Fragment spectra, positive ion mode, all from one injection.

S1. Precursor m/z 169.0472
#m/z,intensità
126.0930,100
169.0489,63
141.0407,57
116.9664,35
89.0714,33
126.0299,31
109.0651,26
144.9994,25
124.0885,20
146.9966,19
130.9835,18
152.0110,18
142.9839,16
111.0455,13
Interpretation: Small ions: 89.0714 C3H9N2O+. RT 50 s.

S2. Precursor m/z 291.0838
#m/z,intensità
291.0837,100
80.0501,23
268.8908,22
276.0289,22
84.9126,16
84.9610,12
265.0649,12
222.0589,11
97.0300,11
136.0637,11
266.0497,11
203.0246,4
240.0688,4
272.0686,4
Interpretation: Small ions: 97.0300 C5H5O2+, 80.0501 C5H6N+. RT 50 s.

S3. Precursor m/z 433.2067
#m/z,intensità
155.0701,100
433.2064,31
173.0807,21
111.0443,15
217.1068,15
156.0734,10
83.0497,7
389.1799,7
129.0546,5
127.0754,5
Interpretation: [M+H]+ of C20H32O10; best candidate, uncertain: 1,4,7,14,17,20-hexaoxacyclohexacosane-8,13,21,26-tetrone, O=C1CCCCC(=O)OCCOCCOC(=O)CCCCC(=O)OCCOCCO1. Likely class: Carboxylic acids and derivatives. RT 50 s.
Chance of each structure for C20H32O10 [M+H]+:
1,4,7,14,17,20-hexaoxacyclohexacosane-8,13,21,26-tetrone, O=C1CCCCC(=O)OCCOCCOC(=O)CCCCC(=O)OCCOCCO1, p=0.67
other, p=0.33
Fragment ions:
83.0497 C5H7O+
111.0443 C6H7O2+
127.0754 C7H11O2+
129.0546 C6H9O3+
173.0807 C8H13O4+
217.1068 C10H17O5+
389.1799 C18H29O9+ loss of C2H4O
433.2064 C20H33O10+ precursor

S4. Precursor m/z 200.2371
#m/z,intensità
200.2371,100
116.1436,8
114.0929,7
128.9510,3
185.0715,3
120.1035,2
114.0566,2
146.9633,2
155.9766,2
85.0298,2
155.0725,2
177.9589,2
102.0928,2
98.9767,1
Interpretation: Best ion formula, uncertain: C13H30N+. RT 35 s.

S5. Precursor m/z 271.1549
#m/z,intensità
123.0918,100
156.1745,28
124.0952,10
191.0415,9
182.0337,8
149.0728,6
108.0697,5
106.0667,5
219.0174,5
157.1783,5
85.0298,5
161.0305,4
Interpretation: Best ion formula, uncertain: C15H19N4O+. RT 43 s.
Chance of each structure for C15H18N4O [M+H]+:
1,3-bis(5-amino-2-methylphenyl)urea, Cc1ccc(N)cc1NC(=O)Nc1cc(N)ccc1C, p=0.16
1,3-bis(3-amino-4-methylphenyl)urea, Cc1ccc(NC(=O)Nc2ccc(C)c(N)c2)cc1N, p=0.06
other, p=0.78
Fragment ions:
106.0667 C7H8N+
123.0918 C7H11N2+

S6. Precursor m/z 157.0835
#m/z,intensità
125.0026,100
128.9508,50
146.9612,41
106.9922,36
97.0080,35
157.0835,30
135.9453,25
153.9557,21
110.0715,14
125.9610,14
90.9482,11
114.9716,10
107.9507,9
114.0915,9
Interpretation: Best ion formula, uncertain: C6H14NaO3+. The call may need more than this one scan. Much of the strong signal is not assigned to this ion. RT 39 s.

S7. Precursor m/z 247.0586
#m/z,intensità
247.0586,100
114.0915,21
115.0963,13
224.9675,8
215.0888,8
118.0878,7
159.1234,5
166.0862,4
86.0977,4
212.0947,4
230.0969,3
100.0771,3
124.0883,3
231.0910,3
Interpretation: Small ions: 118.0878 C5H12NO2+, 100.0771 C5H10NO+, 86.0977 C5H12N+. Often a marker: 86.0977 (leucine or isoleucine immonium); isomers are possible. RT 34 s.

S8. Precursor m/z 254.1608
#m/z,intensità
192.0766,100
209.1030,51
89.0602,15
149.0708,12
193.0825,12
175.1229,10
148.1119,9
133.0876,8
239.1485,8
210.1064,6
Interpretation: Mass differences fit C2H7N to 209.1030. Small ions: 89.0602 C4H9O2+. RT 45 s.

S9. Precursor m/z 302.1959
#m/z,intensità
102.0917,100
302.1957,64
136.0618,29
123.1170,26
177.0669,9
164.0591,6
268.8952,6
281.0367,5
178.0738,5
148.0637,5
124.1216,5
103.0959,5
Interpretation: [M+H]+ of C15H27NO5; best candidate, uncertain: CC1(C)CC(OC(=O)CCC(=O)O)CC(C)(C)N1CCO. RT 46 s.
Chance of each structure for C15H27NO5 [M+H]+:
CC1(C)CC(OC(=O)CCC(=O)O)CC(C)(C)N1CCO, p=0.61
CC1(C)CC(O)CC(C)(C)N1CCOC(=O)CCC(=O)O, p=0.05
CCON1C(C)(C)CC(OC(=O)CCC(=O)O)CC1(C)C, p=0.04
CC(O)N1C(C)(C)CC(OC(=O)CCC(=O)O)CC1(C)C, p=0.03
other, p=0.27
Fragment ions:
102.0917 C5H12NO+
123.1170 C9H15+
136.0618 C4H10NO4+
302.1957 C15H28NO5+ precursor

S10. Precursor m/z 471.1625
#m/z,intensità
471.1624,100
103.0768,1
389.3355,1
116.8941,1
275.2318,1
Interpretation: Composition C20H32KO10+; not identified further. This ion alone may not settle the call. RT 47 s.

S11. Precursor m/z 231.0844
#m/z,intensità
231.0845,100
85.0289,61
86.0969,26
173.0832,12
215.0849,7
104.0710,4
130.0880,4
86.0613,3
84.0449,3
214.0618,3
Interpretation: Small ions: 84.0449 C4H6NO+. RT 28 s.

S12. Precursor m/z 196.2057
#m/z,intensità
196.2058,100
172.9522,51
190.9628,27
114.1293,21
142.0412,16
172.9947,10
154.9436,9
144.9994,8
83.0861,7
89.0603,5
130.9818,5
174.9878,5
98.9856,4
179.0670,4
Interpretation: Best ion formula, uncertain: C13H26N+. RT 42 s.

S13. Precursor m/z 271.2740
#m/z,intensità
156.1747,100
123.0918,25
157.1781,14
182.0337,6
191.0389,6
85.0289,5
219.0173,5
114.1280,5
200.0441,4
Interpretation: Small ions: 156.1747 C10H22N+. Ranked ion formulas (unconfirmed): C16H35N2O+, score 0.20. RT 40 s.

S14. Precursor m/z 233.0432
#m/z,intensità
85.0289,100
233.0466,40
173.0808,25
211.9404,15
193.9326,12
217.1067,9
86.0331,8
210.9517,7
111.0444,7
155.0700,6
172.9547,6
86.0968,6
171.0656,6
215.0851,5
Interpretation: Likely inorganic or metal-containing ion. This scan alone may not settle the call. RT 33 s.

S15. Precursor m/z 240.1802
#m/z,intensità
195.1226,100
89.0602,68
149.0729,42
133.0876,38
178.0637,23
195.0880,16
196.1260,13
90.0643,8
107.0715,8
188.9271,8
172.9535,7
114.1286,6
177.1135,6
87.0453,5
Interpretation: Likely formula C10H22O5 ([M+NH4]+, ion C10H26NO5+). RT 36 s.
Chance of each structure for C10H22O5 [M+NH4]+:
3,6,9,12-Tetraoxatetradecan-1-ol, CCOCCOCCOCCOCCO, p=0.38
other, p=0.62
Fragment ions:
87.0453 C4H7O2+
89.0602 C4H9O2+
107.0715 C4H11O3+
177.1135 C8H17O4+ loss of C2H9NO
195.1226 C8H19O5+ loss of C2H7N

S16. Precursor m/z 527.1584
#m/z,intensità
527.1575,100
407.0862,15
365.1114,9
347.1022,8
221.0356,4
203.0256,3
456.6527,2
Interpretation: Tentatively Melezitose, OCC1OC(OC2C(O)C(CO)OC2(CO)OC2OC(CO)C(O)C(O)C2O)C(O)C(O)C1O or a related isomer (C18H32O16, [M+Na]+). Likely class: Organooxygen compounds. RT 52 s.
Chance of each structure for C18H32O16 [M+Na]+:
Melezitose, OCC1OC(OC2C(O)C(CO)OC2(CO)OC2OC(CO)C(O)C(O)C2O)C(O)C(O)C1O, p=0.52
other, p=0.48
Fragment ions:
365.1114 C14H21O11+
407.0862 C15H19O13+
527.1575 C18H32NaO16+ precursor

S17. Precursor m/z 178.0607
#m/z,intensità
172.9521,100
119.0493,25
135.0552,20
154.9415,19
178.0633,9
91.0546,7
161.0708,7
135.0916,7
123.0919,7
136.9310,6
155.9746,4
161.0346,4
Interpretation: Composition C8H8N3O2+; not identified further. Much of the strong signal is not assigned to this ion. RT 31 s.

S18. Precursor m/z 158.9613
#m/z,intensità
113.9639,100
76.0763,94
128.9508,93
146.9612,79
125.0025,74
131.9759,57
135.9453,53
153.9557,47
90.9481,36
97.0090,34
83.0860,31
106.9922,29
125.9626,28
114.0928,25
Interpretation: Likely inorganic or metal-containing ion. RT 35 s.

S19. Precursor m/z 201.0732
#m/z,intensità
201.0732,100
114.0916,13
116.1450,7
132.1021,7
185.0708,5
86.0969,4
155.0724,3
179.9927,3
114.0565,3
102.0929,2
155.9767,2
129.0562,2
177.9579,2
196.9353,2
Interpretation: No confident match or formula. RT 39 s.

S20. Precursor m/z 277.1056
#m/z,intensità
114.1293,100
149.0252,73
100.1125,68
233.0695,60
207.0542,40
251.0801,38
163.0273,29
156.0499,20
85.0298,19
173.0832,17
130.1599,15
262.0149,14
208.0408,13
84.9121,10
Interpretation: Small ions: 114.1293 C7H16N+, 100.1125 C6H14N+, 85.0298 C4H5O2+. RT 35 s.

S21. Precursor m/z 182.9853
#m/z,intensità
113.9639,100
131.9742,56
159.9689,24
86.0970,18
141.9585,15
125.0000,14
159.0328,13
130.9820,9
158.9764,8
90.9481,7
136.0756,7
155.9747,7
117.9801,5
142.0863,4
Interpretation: Likely inorganic or metal-containing ion. RT 47 s.

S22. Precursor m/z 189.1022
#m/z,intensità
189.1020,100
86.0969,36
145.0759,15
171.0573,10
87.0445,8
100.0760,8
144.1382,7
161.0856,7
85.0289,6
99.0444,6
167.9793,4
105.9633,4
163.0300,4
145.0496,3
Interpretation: Likely formula C11H12N2O ([M+H]+, ion C11H13N2O+). RT 32 s.

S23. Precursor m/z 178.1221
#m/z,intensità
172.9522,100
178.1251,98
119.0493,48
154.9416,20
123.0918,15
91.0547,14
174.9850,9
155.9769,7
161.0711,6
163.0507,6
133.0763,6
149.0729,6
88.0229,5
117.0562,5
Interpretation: Mass differences fit C3H9N to 119.0493. Small ions: 123.0918 C7H11N2+, 91.0547 C7H7+. RT 47 s.

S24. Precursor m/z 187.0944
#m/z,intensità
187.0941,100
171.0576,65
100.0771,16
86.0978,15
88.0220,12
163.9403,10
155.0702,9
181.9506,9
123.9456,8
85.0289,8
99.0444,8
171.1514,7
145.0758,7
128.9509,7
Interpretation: Likely inorganic or metal-containing ion. This scan alone may not settle the call. RT 37 s.

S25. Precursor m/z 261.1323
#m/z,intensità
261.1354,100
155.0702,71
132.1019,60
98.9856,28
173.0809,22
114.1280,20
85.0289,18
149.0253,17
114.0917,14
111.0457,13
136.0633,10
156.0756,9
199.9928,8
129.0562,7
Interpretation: Best ion formula, uncertain: C13H17N4O2+. May be an in-source fragment. RT 33 s.

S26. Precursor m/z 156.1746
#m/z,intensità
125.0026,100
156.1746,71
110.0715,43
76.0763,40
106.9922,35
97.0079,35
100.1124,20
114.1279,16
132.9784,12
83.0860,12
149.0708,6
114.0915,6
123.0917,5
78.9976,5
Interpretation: Composition C10H22N+; not identified further. Much of the strong signal is not assigned to this ion. RT 34 s.

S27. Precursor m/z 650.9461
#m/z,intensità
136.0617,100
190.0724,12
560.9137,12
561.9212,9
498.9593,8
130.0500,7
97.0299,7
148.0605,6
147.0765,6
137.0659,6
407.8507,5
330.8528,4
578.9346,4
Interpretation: Small ions: 130.0500 C5H8NO3+, 97.0299 C5H5O2+. RT 27 s.

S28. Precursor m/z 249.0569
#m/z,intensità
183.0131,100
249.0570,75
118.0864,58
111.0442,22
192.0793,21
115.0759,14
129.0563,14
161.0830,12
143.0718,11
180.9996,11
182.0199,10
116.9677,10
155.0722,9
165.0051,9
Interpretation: Unknown. RT 50 s.

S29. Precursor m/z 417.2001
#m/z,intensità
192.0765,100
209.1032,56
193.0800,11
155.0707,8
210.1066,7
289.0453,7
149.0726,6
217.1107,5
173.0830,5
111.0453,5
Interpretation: Best ion formula, uncertain: C18H25N8O4+. This ion alone may not settle the call. RT 44 s.
Fragment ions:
111.0453 C6H7O2+
149.0726 C8H9N2O+
173.0830 C9H9N4+
192.0765 C9H10N3O2+
209.1032 C9H13N4O2+
289.0453 C9H5N8O4+

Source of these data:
Species: Homo sapiens
MS platform: Q Exactive
Preparation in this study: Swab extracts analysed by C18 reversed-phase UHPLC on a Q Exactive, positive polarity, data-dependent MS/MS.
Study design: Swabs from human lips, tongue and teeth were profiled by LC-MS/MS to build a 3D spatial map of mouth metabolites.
Material: mouth swab
Method: C18 RP-UHPLC, Q Exactive, positive mode
Data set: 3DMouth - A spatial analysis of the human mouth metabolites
Tags: Human, Swab, Mouth, Teeth
Repository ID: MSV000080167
